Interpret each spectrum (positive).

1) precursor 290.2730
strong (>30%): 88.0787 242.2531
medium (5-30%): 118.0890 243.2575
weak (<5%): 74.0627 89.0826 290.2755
Ion formula probably C16H36NO3+. Much of the strong signal is not assigned to this ion. Retention time: 66 s.

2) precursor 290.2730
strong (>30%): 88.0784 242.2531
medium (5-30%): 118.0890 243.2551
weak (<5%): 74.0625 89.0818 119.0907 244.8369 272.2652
Ion formula probably C16H36NO3+. Much of the strong signal is not assigned to this ion. Retention time: 67 s.

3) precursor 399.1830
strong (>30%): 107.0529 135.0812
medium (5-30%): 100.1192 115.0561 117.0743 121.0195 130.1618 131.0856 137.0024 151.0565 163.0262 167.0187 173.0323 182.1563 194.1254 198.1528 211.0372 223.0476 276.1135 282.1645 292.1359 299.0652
Assigned ions: 135.0812 C9H11O+, 131.0856 C10H11+. Ion formula probably C23H27O6+. Much of the strong signal is not assigned to this ion. Retention time: 67 s.

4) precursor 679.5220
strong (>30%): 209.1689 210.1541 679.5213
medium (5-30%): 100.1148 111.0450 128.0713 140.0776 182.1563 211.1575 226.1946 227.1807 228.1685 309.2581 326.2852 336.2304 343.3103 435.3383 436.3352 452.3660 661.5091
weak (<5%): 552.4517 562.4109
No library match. No confident formula. Precursor loses H2O to 661.5091. Fragments with one fitting formula: 111.0450 C6H7O2+. Retention time: 67 s.

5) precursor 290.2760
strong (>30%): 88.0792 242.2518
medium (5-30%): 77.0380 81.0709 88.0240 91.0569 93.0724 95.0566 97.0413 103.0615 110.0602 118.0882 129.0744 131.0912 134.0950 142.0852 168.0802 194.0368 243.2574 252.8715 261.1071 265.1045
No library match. No confident formula. Fragments with one fitting formula: 81.0709 C6H9+. Retention time: 69 s.

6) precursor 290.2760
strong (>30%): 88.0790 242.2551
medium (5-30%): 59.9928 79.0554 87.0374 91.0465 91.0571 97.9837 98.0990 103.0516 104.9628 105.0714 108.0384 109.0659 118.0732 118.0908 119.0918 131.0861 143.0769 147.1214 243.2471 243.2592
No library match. No confident formula. Fragments with one fitting formula: 79.0554 C6H7+. Retention time: 70 s.

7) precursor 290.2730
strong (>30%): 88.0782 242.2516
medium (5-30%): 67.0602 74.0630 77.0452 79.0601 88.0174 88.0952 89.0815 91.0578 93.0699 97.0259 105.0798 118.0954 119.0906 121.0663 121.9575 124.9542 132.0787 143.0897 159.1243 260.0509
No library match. No confident formula. Retention time: 71 s.

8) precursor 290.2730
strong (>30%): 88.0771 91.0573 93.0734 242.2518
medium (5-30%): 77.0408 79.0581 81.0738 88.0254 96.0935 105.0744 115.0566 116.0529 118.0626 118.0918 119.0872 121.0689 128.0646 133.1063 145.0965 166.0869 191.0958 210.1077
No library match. No confident formula. Retention time: 73 s.

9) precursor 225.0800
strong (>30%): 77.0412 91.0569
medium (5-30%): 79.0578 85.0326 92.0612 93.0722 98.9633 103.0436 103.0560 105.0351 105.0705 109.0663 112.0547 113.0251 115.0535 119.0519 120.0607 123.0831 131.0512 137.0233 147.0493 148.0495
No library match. No confident formula. Fragments with one fitting formula: 109.0663 C7H9O+, 105.0705 C8H9+. Retention time: 74 s.

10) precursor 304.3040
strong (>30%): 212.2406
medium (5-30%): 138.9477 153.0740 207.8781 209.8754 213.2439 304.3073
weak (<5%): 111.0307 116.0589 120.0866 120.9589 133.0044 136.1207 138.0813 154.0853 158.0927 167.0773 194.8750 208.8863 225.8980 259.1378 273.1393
Ion formula probably C21H38N+. This scan alone may not settle the call. Much of the strong signal is not assigned to this ion. Retention time: 75 s.

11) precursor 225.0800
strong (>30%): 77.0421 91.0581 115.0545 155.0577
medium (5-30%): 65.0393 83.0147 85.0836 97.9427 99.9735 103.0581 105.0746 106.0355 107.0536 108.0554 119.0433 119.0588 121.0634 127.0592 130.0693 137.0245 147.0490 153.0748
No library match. No confident formula. Fragments with one fitting formula: 115.0545 C9H7+, 65.0393 C5H5+. Retention time: 76 s.

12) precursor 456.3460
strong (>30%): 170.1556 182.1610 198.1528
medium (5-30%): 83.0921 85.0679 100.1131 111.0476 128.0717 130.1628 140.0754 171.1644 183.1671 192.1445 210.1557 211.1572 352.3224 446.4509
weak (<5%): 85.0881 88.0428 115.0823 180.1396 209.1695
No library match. No confident formula. Fragments with one fitting formula: 170.1556 C10H20NO+, 128.0717 C6H10NO2+, 100.1131 C6H14N+. Retention time: 80 s.

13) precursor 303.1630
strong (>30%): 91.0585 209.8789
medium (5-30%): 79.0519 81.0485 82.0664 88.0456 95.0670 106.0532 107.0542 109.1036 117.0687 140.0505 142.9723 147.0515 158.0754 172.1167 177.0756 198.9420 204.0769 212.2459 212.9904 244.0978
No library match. No confident formula. Fragments with one fitting formula: 82.0664 C5H8N+. Retention time: 81 s.

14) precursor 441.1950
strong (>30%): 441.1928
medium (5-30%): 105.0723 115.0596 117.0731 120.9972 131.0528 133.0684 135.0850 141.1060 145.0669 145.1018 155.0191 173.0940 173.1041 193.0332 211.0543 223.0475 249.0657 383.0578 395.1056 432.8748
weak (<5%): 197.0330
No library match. No confident formula. Fragments with one fitting formula: 173.1041 C6H13N4O2+, 145.1018 C11H13+. Retention time: 90 s.

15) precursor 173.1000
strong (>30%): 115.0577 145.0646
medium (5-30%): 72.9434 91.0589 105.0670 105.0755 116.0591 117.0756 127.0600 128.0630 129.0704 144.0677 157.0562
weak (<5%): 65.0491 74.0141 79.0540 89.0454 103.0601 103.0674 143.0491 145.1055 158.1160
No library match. No confident formula. Retention time: 90 s.

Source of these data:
Source: Bacillus velezensis and Gaeumannomyces graminis
Mass spectrometer: Xevo G2 Q-Tof
Preparation in this study: Extracts from agar cultures analysed by LC-MS on a Xevo G2 Q-Tof, centroid data; three injections per sample.
Treatment: co-culture with G. graminis
Setting: co-culture zone, pathogen side
Data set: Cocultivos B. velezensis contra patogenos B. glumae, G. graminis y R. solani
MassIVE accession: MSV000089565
